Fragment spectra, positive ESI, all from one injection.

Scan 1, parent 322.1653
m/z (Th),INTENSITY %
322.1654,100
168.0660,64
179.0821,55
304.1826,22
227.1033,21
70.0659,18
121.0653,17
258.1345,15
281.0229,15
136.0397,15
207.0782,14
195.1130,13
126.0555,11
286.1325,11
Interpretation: Likely calcium adduct ion: CaC12H27N4O2Na+. Confidence 0.52. Retention time: 5.8 min.

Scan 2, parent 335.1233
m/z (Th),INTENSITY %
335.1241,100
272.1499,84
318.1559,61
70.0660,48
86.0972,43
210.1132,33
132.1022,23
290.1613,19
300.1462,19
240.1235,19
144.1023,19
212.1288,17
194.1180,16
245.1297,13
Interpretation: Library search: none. No confident formula. Low-mass fragments fit 144.1023 C7H14NO2+, 132.1022 C6H14NO2+, 86.0972 C5H12N+, 70.0660 C4H8N+. Possible markers: 86.0972 (leucine or isoleucine immonium), 70.0660 (proline immonium). Retention time: 5.8 min.

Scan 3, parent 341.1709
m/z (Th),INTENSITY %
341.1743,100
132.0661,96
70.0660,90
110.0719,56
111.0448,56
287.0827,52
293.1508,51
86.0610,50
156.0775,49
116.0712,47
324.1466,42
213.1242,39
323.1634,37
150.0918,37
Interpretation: C16H25N2O6+; most likely C16H24N2O6 as [M+H]+. No structure assigned. Confidence 0.77. Retention time: 5.8 min.
Assigned peaks: 70.0660 C4H8N+; 86.0610 C4H8NO+; 111.0448 C6H7O2+; 116.0712 C5H10NO2+; 132.0661 C5H10NO3+; 150.0918 C9H12NO+; 213.1242 C10H17N2O3+; 293.1508 C15H21N2O4+; 324.1466 C16H22NO6+; 341.1743 precursor

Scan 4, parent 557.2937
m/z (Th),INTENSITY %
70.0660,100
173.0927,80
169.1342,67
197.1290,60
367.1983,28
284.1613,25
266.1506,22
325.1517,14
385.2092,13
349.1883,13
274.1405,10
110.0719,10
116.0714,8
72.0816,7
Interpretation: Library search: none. No confident formula. Low-mass fragments fit 173.0927 C7H13N2O3+, 169.1342 C9H17N2O+, 116.0714 C5H10NO2+, 110.0719 C5H8N3+, 72.0816 C4H10N+, 70.0660 C4H8N+. Possible markers: 70.0660 (proline immonium). Retention time: 5.8 min.

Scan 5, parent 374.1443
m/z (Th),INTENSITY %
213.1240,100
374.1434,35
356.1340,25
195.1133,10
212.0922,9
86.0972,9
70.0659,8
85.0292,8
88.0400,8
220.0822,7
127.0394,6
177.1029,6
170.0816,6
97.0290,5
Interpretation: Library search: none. No confident formula. Low-mass fragments fit 127.0394 C6H7O3+, 97.0290 C5H5O2+, 88.0400 C3H6NO2+, 86.0972 C5H12N+, 85.0292 C4H5O2+, 70.0659 C4H8N+. Retention time: 5.8 min.

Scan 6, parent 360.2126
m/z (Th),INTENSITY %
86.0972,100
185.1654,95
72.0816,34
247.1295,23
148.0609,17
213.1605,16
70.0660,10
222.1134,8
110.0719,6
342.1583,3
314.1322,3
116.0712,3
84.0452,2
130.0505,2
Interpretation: [M+H]+ of C16H29N3O6; a weak lead is Ile-Val-Glu, CCC(C)C(N)C(=O)NC(C(=O)NC(CCC(=O)O)C(=O)O)C(C)C or something close to it. Class: Polypeptides. Confidence 0.51. Retention time: 5.8 min.
Assigned peaks: 70.0660 C4H8N+; 72.0816 C4H10N+; 86.0972 C5H12N+; 110.0719 C5H8N3+; 148.0609 C5H10NO4+; 185.1654 C10H21N2O+; 213.1605 C11H21N2O2+; 247.1295 C10H19N2O5+
Structure candidates for C16H29N3O6 [M+H]+, most likely first: Leu-Val-Glu, CC(C)CC(N)C(=O)NC(C(=O)NC(CCC(=O)O)C(=O)O)C(C)C (0.18); Ile-Val-Glu, CCC(C)C(N)C(=O)NC(C(=O)NC(CCC(=O)O)C(=O)O)C(C)C (0.09); Val-Leu-Glu, CC(C)CC(NC(=O)C(N)C(C)C)C(=O)NC(CCC(=O)O)C(=O)O (0.04); not listed (0.69)

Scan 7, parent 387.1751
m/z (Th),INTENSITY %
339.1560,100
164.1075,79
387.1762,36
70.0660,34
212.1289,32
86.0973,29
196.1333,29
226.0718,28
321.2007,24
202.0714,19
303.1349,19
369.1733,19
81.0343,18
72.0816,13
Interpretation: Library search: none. Tentative formulas, best first: C17H27N2O8+ (score 0.47, explains 83%). Low-mass fragments fit 164.1075 C10H14NO+, 86.0973 C5H12N+, 81.0343 C5H5O+, 72.0816 C4H10N+, 70.0660 C4H8N+. Possible markers: 86.0973 (leucine or isoleucine immonium), 70.0660 (proline immonium). Retention time: 5.8 min.

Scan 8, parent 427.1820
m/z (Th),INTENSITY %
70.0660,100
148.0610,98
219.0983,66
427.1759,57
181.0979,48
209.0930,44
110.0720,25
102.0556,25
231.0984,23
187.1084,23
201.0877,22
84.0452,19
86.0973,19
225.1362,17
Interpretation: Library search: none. Tentative formulas, best first: C18H27N4O8+ (score 0.21, explains 96%). Low-mass fragments fit 110.0720 C5H8N3+, 102.0556 C4H8NO2+, 86.0973 C5H12N+, 84.0452 C4H6NO+, 70.0660 C4H8N+. Possible markers: 110.0720 (histidine immonium), 86.0973 (leucine or isoleucine immonium), 84.0452 (glutamate or glutamine fragment). Retention time: 5.8 min.

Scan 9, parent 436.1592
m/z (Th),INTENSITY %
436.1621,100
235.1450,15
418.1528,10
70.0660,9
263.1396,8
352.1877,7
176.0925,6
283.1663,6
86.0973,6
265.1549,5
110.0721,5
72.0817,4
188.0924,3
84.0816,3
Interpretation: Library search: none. No confident formula. Low-mass fragments fit 110.0721 C5H8N3+, 86.0973 C5H12N+, 84.0816 C5H10N+, 72.0817 C4H10N+, 70.0660 C4H8N+. Possible markers: 110.0721 (histidine immonium), 86.0973 (leucine or isoleucine immonium), 84.0816 (lysine or pipecolate immonium). Retention time: 5.8 min.

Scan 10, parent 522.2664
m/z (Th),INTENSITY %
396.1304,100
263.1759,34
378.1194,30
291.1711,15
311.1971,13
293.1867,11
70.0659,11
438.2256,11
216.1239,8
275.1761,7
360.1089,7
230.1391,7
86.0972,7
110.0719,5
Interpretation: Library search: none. No confident formula. Low-mass fragments fit 110.0719 C5H8N3+, 86.0972 C5H12N+, 70.0659 C4H8N+. Retention time: 5.8 min.

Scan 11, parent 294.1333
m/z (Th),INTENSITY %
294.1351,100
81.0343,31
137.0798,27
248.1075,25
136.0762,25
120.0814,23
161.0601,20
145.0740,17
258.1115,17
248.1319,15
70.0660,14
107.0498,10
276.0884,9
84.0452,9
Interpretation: Best ion formula, uncertain: C15H20NO5+. Confidence 0.72. Retention time: 5.8 min.
Assigned peaks: 70.0660 C4H8N+; 81.0343 C5H5O+; 84.0452 C4H6NO+; 107.0498 C7H7O+; 120.0814 C8H10N+; 136.0762 C8H10NO+; 161.0601 C10H9O2+; 294.1351 precursor

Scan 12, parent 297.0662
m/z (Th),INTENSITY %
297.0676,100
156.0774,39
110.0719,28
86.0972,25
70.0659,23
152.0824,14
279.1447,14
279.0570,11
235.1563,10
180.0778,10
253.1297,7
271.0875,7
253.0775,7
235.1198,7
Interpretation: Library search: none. Tentative formulas, best first: C11H13N4O4S+ (score 0.15, explains 64%). Neutral losses: H2O to 279.0570, CO2 to 253.0775. Low-mass fragments fit 156.0774 C6H10N3O2+, 152.0824 C7H10N3O+, 110.0719 C5H8N3+, 86.0972 C5H12N+, 70.0659 C4H8N+. Possible markers: 110.0719 (histidine immonium), 86.0972 (leucine or isoleucine immonium), 70.0659 (proline immonium). Retention time: 5.8 min.

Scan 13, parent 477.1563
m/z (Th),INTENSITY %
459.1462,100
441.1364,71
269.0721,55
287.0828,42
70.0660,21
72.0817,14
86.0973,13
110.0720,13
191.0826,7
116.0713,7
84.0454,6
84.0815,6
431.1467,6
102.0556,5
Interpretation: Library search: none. Tentative formulas, best first: C18H19F2N10O4+ (score 0.84, explains 100%); C28H21N4O4+ (score 0.15, explains 94%). If C18H19F2N10O4+: peaks explained: 459.1462 C18H17F2N10O3+, 441.1364 C18H15F2N10O2+, 287.0828 C8H9F2N8O2+, 269.0721 C8H7F2N8O+, 116.0713 C5H10NO2+, 102.0556 C4H8NO2+, 86.0973 C5H12N+, 84.0815 C5H10N+, 84.0454 C4H6NO+, 72.0817 C4H10N+, 70.0660 C4H8N+. Neutral losses: 2 H2O to 441.1364. Retention time: 5.8 min.

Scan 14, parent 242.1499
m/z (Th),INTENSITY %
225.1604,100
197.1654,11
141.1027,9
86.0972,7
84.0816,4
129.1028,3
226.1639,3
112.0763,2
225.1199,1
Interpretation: Best ion formula, uncertain: C11H20N3O3+. This ion alone may not settle the call. Some main peaks are unassigned, so the spectrum may be mixed. Retention time: 5.8 min.

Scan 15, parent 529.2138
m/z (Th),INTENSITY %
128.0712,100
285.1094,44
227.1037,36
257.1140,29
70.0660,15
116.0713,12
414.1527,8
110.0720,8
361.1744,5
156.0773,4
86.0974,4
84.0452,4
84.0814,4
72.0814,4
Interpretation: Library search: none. Tentative formulas, best first: C22H33N4O11+ (score 0.13, explains 100%). Low-mass fragments fit 128.0712 C6H10NO2+, 116.0713 C5H10NO2+, 110.0720 C5H8N3+, 70.0660 C4H8N+. Possible markers: 70.0660 (proline immonium). Retention time: 5.8 min.

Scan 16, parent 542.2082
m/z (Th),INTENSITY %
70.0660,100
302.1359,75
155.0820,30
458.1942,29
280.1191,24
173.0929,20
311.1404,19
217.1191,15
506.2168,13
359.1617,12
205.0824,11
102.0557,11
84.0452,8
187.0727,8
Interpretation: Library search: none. No confident formula. Low-mass fragments fit 173.0929 C7H13N2O3+, 155.0820 C7H11N2O2+, 102.0557 C4H8NO2+, 84.0452 C4H6NO+, 70.0660 C4H8N+. Possible markers: 70.0660 (proline immonium). Retention time: 5.8 min.

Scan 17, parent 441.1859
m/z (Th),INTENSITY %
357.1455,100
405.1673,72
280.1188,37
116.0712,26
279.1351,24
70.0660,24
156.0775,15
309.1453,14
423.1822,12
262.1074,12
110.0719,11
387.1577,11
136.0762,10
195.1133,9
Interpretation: Best ion formula, uncertain: C20H29N2O9+. This spectrum alone may not be enough to confirm it. Confidence 0.62. Retention time: 5.8 min.
Assigned peaks: 70.0660 C4H8N+; 116.0712 C5H10NO2+; 136.0762 C8H10NO+; 195.1133 C10H15N2O2+; 279.1351 C14H19N2O4+; 280.1188 C14H18NO5+; 309.1453 C15H21N2O5+; 357.1455 C19H21N2O5+; 387.1577 C20H23N2O6+; 405.1673 C20H25N2O7+
Structure candidates for C20H28N2O9 [M+H]+, most likely first: NC(Cc1ccc(O)cc1)C(=O)N1CCCC1C(=O)OCC1OC(O)C(O)C(O)C1O (0.06); O=C(O)C1CCCN1C(=O)C(Cc1ccc(O)cc1)NCC1(O)OC(CO)C(O)C1O (in silico) (0.04); not listed (0.90)

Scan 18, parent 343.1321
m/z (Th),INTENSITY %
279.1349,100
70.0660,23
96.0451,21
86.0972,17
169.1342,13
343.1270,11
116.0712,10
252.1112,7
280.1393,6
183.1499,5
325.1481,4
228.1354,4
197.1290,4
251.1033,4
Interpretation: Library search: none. Tentative formulas, best first: C15H23N2O5S+ (score 0.48, explains 85%). Low-mass fragments fit 169.1342 C9H17N2O+, 116.0712 C5H10NO2+, 96.0451 C5H6NO+, 86.0972 C5H12N+, 70.0660 C4H8N+. Possible markers: 86.0972 (leucine or isoleucine immonium), 70.0660 (proline immonium). Retention time: 5.8 min.

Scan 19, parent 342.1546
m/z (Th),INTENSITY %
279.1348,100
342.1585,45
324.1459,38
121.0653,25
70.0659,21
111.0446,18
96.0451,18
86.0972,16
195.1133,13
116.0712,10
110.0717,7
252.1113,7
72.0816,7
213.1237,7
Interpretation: Best ion formula, uncertain: C16H24NO7+. Confidence 0.63. Retention time: 5.8 min.
Assigned peaks: 70.0659 C4H8N+; 72.0816 C4H10N+; 86.0972 C5H12N+; 96.0451 C5H6NO+; 111.0446 C6H7O2+; 116.0712 C5H10NO2+; 121.0653 C8H9O+; 324.1459 C16H22NO6+; 342.1585 precursor

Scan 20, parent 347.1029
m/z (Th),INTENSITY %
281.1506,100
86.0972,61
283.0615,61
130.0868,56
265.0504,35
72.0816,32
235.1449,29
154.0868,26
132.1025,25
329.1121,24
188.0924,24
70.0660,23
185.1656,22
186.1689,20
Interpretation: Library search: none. No confident formula. Low-mass fragments fit 154.0868 C8H12NO2+, 132.1025 C6H14NO2+, 130.0868 C6H12NO2+, 86.0972 C5H12N+, 72.0816 C4H10N+, 70.0660 C4H8N+. Possible markers: 86.0972 (leucine or isoleucine immonium), 70.0660 (proline immonium). Retention time: 5.8 min.

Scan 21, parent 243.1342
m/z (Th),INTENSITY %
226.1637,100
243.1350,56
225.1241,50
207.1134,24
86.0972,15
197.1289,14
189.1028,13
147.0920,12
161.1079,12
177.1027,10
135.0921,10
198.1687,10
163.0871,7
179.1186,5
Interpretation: C11H19N2O4+; most likely C11H18N2O4 as [M+H]+. No structure assigned. Confidence 0.97. Retention time: 5.8 min.
Assigned peaks: 86.0972 C5H12N+; 135.0921 C8H11N2+; 147.0920 C9H11N2+; 161.1079 C10H13N2+; 163.0871 C9H11N2O+; 177.1027 C10H13N2O+; 179.1186 C10H15N2O+; 189.1028 C11H13N2O+; 197.1289 C10H17N2O2+; 207.1134 C11H15N2O2+; 225.1241 C11H17N2O3+; 243.1350 precursor

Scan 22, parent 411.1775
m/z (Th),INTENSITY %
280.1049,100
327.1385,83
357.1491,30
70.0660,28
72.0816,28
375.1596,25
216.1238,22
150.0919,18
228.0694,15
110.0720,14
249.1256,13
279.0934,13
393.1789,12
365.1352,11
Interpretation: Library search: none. No confident formula. Neutral losses: C6H10O5 to 249.1256. Low-mass fragments fit 150.0919 C9H12NO+, 110.0720 C5H8N3+, 72.0816 C4H10N+, 70.0660 C4H8N+. Possible markers: 70.0660 (proline immonium). Retention time: 5.8 min.

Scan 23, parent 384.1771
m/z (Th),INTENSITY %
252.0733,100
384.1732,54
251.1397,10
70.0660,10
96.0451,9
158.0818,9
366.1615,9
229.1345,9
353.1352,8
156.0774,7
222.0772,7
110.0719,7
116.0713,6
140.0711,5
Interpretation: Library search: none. No confident formula. Low-mass fragments fit 158.0818 C7H12NO3+, 156.0774 C6H10N3O2+, 140.0711 C7H10NO2+, 116.0713 C5H10NO2+, 110.0719 C5H8N3+, 96.0451 C5H6NO+, 70.0660 C4H8N+. Retention time: 5.8 min.

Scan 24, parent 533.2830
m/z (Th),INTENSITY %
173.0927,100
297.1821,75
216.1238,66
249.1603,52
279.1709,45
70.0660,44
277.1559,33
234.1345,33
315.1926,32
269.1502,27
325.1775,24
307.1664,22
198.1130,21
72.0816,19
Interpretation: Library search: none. No confident formula. Low-mass fragments fit 173.0927 C7H13N2O3+, 72.0816 C4H10N+, 70.0660 C4H8N+. Possible markers: 70.0660 (proline immonium). Retention time: 5.8 min.

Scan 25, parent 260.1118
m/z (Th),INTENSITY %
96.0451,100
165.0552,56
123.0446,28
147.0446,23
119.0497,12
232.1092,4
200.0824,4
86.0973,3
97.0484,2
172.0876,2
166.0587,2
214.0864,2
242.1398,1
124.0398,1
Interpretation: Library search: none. Tentative formulas, best first: C11H18NO6+ (score 0.32, explains 70%). Low-mass fragments fit 123.0446 C7H7O2+, 96.0451 C5H6NO+. Retention time: 5.8 min.

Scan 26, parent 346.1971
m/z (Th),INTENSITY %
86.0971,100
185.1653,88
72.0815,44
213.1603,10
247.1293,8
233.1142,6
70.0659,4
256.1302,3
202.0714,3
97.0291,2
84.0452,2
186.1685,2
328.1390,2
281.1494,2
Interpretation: C15H28N3O6+; most likely C15H27N3O6 as [M+H]+. No structure assigned. Class: Polypeptides. Confidence 0.96. Retention time: 5.8 min.
Assigned peaks: 72.0815 C4H10N+; 86.0971 C5H12N+; 185.1653 C10H21N2O+; 213.1603 C11H21N2O2+; 233.1142 C9H17N2O5+; 247.1293 C10H19N2O5+
Structure candidates for C15H27N3O6 [M+H]+, most likely first: Leu-Val-Asp, CC(C)CC(N)C(=O)NC(C(=O)NC(CC(=O)O)C(=O)O)C(C)C (0.30); Ile-Val-Asp, CCC(C)C(N)C(=O)NC(C(=O)NC(CC(=O)O)C(=O)O)C(C)C (0.10); not listed (0.60)

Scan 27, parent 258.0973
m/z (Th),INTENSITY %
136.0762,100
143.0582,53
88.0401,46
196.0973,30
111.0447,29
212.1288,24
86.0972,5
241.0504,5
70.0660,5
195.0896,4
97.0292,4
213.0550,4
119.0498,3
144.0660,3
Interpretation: [M+H]+ of C11H15NO6, probably O=C(O)CCC(NCc1ccc(CO)o1)C(=O)O. Confidence 0.75. Retention time: 5.8 min.
Assigned peaks: 70.0660 C4H8N+; 86.0972 C5H12N+; 88.0401 C3H6NO2+; 111.0447 C6H7O2+ (*Cc1ccc(CO)o1); 136.0762 C8H10NO+; 196.0973 C10H14NO3+
Structure candidates for C11H15NO6 [M+H]+, most likely first: O=C(O)CCC(NCc1ccc(CO)o1)C(=O)O (0.75); not listed (0.25)

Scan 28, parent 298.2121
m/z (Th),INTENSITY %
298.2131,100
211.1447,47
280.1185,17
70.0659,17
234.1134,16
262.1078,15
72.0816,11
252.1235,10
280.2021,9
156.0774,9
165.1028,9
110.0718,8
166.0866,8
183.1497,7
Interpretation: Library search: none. No confident formula. Neutral losses: H2O to 280.2021. Low-mass fragments fit 165.1028 C9H13N2O+, 156.0774 C6H10N3O2+, 110.0718 C5H8N3+, 72.0816 C4H10N+, 70.0659 C4H8N+. Possible markers: 110.0718 (histidine immonium), 70.0659 (proline immonium). Retention time: 5.8 min.

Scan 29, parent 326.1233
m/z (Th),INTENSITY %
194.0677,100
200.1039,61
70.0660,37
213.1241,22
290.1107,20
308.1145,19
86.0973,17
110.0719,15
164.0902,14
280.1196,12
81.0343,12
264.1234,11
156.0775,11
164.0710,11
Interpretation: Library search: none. No confident formula. Neutral losses: H2O to 308.1145, CH2O2 to 280.1196, C6H10O5 to 164.0710. Low-mass fragments fit 156.0775 C6H10N3O2+, 110.0719 C5H8N3+, 86.0973 C5H12N+, 81.0343 C5H5O+, 70.0660 C4H8N+. Possible markers: 110.0719 (histidine immonium), 86.0973 (leucine or isoleucine immonium), 70.0660 (proline immonium). Retention time: 5.8 min.

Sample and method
Source given for the study: cereal vinegar sediment (food)
Instrument: Q Exactive HF-X
Preparation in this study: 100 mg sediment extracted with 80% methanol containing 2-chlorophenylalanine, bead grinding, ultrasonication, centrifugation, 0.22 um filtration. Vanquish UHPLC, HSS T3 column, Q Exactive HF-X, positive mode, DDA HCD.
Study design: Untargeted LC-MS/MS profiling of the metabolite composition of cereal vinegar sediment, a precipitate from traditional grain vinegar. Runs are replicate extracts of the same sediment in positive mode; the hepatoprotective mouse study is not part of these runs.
Run details: extract: 80% methanol; material: cereal vinegar sediment; method: positive mode, HSS T3, Q Exactive HF-X
Project: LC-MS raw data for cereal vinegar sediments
